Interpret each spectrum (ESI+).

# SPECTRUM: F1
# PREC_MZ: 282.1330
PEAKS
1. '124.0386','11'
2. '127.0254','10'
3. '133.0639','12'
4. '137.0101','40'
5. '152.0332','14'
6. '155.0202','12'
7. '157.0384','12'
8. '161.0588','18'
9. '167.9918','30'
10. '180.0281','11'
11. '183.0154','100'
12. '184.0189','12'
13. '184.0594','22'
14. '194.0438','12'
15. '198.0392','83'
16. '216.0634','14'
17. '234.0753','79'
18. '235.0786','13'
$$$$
Tentatively Harzianopyridone, CC=CCC(C)C(=O)c1c(O)nc(OC)c(OC)c1O (C14H19NO5, [M+H]+). Class: Organooxygen compounds. This scan alone may not settle the call. tR 426 s.
Ranked candidates for C14H19NO5 [M+H]+: Harzianopyridone, CC=CCC(C)C(=O)c1c(O)nc(OC)c(OC)c1O (0.56); other (0.44)
Assigned peaks: 234.0753 = C12H12NO4+ (loss of C2H8O); 198.0392 = C8H8NO5+ (loss of C6H12); 183.0154 = C7H5NO5+•; 161.0588 = C10H9O2+ (loss of C4H11NO3); 152.0332 = C7H6NO3+ (loss of C7H14O2); 133.0639 = C9H9O+ (loss of C5H11NO4); 124.0386 = C6H6NO2+ (loss of C8H14O3)

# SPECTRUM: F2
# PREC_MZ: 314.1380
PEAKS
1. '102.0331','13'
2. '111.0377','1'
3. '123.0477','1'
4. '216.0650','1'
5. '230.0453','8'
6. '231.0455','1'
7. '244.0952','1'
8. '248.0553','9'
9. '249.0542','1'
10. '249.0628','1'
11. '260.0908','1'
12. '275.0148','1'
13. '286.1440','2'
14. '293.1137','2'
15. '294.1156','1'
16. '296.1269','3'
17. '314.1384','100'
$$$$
C18H20NO4+; most likely C18H19NO4 as [M+H]+. No structure assigned. This scan alone may not settle the call. tR 425 s.
Ranked candidates for C18H19NO4 [M+H]+: CC=CCC(C)C(=O)c1c(O)c(-c2ccc(O)cc2)c[nH]c1=O (0.18); C=CC(C(=O)c1c(O)c(-c2ccc(O)cc2)c[nH]c1=O)C(C)C (0.03); other (0.79)
Assigned peaks: 314.1384 = C18H20NO4+ precursor; 286.1440 = C17H20NO3+ (loss of CO); 260.0908 = C14H14NO4+ (loss of C4H6); 230.0453 = C12H8NO4+ (loss of C6H12); 216.0650 = C12H10NO3+ (loss of C6H10O); 102.0331 = C7H4N+

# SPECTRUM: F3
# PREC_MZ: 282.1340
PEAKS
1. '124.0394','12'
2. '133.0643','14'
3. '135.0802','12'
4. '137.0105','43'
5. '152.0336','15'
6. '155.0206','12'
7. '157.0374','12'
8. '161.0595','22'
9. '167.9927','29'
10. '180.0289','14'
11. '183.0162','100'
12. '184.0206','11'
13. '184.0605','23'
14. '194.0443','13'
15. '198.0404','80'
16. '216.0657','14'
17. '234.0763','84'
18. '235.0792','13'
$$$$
Tentatively Harzianopyridone, CC=CCC(C)C(=O)c1c(O)nc(OC)c(OC)c1O (C14H19NO5, [M+H]+). Class: Organooxygen compounds. This scan alone may not settle the call. tR 433 s.
Ranked candidates for C14H19NO5 [M+H]+: Harzianopyridone, CC=CCC(C)C(=O)c1c(O)nc(OC)c(OC)c1O (0.61); other (0.39)
Assigned peaks: 234.0763 = C12H12NO4+ (loss of C2H8O); 216.0657 = C12H10NO3+ (loss of C2H10O2); 198.0404 = C8H8NO5+ (loss of C6H12); 194.0443 = C9H8NO4+ (loss of C5H12O); 184.0605 = C8H10NO4+ (loss of C6H10O); 183.0162 = C7H5NO5+•; 180.0289 = C8H6NO4+ (loss of C6H14O); 161.0595 = C10H9O2+ (loss of C4H11NO3); 157.0374 = C6H7NO4+•; 155.0206 = C6H5NO4+•; 152.0336 = C7H6NO3+ (loss of C7H14O2); 135.0802 = C9H11O+ (loss of C5H9NO4); 133.0643 = C9H9O+ (loss of C5H11NO4); 124.0394 = C6H6NO2+ (loss of C8H14O3)

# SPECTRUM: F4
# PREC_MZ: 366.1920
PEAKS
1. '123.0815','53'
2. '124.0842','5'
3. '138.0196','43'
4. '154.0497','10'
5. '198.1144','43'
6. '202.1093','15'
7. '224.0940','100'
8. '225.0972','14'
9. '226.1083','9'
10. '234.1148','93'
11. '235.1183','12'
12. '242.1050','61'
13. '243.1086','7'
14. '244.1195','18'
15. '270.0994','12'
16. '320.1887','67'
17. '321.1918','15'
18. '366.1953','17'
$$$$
C19H28NO6+; most likely C19H27NO6 as [M+H]+. No structure assigned. tR 417 s.

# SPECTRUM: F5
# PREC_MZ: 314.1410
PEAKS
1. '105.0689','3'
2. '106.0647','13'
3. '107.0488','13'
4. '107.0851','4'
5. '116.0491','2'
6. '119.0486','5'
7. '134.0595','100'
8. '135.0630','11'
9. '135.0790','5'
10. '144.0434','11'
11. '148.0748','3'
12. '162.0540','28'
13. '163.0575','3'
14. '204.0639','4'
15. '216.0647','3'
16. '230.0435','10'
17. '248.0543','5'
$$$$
C18H20NO4+; most likely C18H19NO4 as [M+H]+. No structure assigned. tR 424 s.
Ranked candidates for C18H19NO4 [M+H]+: CC=CCC(C)C(=O)c1c(O)c(-c2ccc(O)cc2)c[nH]c1=O (0.22); C=CC(C(=O)c1c(O)c(-c2ccc(O)cc2)c[nH]c1=O)C(C)C (0.03); other (0.75)
Assigned peaks: 162.0540 = C9H8NO2+ (loss of C9H12O2); 144.0434 = C9H6NO+ (loss of C9H14O3); 134.0595 = C8H8NO+ (loss of C10H12O3); 119.0486 = C8H7O+ (loss of C10H13NO3); 107.0488 = C7H7O+; 106.0647 = C7H8N+

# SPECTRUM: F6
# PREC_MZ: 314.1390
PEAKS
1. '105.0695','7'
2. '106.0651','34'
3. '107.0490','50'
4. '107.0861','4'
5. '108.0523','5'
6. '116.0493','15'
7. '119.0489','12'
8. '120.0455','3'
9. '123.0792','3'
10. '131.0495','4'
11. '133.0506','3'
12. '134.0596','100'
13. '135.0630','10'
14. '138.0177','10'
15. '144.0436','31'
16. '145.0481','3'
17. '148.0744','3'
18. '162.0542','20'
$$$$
C18H20NO4+; most likely C18H19NO4 as [M+H]+. No structure assigned. tR 422 s.
Ranked candidates for C18H19NO4 [M+H]+: CC=CCC(C)C(=O)c1c(O)c(-c2ccc(O)cc2)c[nH]c1=O (0.22); C=CC(C(=O)c1c(O)c(-c2ccc(O)cc2)c[nH]c1=O)C(C)C (0.03); other (0.75)
Assigned peaks: 162.0542 = C9H8NO2+ (loss of C9H12O2); 144.0436 = C9H6NO+ (loss of C9H14O3); 134.0596 = C8H8NO+ (loss of C10H12O3); 119.0489 = C8H7O+ (loss of C10H13NO3); 116.0493 = C8H6N+ (loss of C10H14O4); 107.0861 = C8H11+; 107.0490 = C7H7O+; 106.0651 = C7H8N+; 105.0695 = C8H9+

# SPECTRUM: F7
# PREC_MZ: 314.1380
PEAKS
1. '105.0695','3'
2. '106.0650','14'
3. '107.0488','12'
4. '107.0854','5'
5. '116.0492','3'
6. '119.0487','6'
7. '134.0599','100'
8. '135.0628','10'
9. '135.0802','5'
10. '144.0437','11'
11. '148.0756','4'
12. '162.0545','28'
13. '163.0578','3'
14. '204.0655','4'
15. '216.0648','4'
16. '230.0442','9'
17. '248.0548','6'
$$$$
C18H20NO4+; most likely C18H19NO4 as [M+H]+. No structure assigned. tR 423 s.
Ranked candidates for C18H19NO4 [M+H]+: CC=CCC(C)C(=O)c1c(O)c(-c2ccc(O)cc2)c[nH]c1=O (0.22); C=CC(C(=O)c1c(O)c(-c2ccc(O)cc2)c[nH]c1=O)C(C)C (0.03); other (0.75)
Assigned peaks: 230.0442 = C12H8NO4+ (loss of C6H12); 204.0655 = C11H10NO3+ (loss of C7H10O); 162.0545 = C9H8NO2+ (loss of C9H12O2); 144.0437 = C9H6NO+ (loss of C9H14O3); 135.0802 = C9H11O+ (loss of C9H9NO3); 134.0599 = C8H8NO+ (loss of C10H12O3); 119.0487 = C8H7O+ (loss of C10H13NO3); 107.0854 = C8H11+; 107.0488 = C7H7O+; 106.0650 = C7H8N+

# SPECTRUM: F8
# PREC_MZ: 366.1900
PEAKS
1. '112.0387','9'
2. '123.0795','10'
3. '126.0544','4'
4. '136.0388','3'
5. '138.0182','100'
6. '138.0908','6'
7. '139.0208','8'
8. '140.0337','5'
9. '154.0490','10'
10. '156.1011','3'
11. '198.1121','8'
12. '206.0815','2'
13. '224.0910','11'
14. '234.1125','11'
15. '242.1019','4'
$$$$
C19H28NO6+; most likely C19H27NO6 as [M+H]+. No structure assigned. This scan alone may not settle the call. tR 425 s.
Ranked candidates for C19H27NO6 [M+H]+: Harzianic acid, CCCC=CC=CC(O)=C1C(=O)C(CC(O)(C(=O)O)C(C)C)N(C)C1=O (0.31); other (0.69)
Assigned peaks: 234.1125 = C13H16NO3+ (loss of C6H12O3); 224.0910 = C11H14NO4+ (loss of C8H14O2); 198.1121 = C10H16NO3+ (loss of C9H12O3); 154.0490 = C7H8NO3+; 140.0337 = C6H6NO3+; 138.0908 = C8H12NO+; 126.0544 = C6H8NO2+; 112.0387 = C5H6NO2+

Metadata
Organism: Fungi
MS platform: Xevo G2-S QTof
This injection: method: Xevo G2-S QTof; setting: Brazilian Amazon
Project: Metabolomic data of Fungus from Brazilian amazon
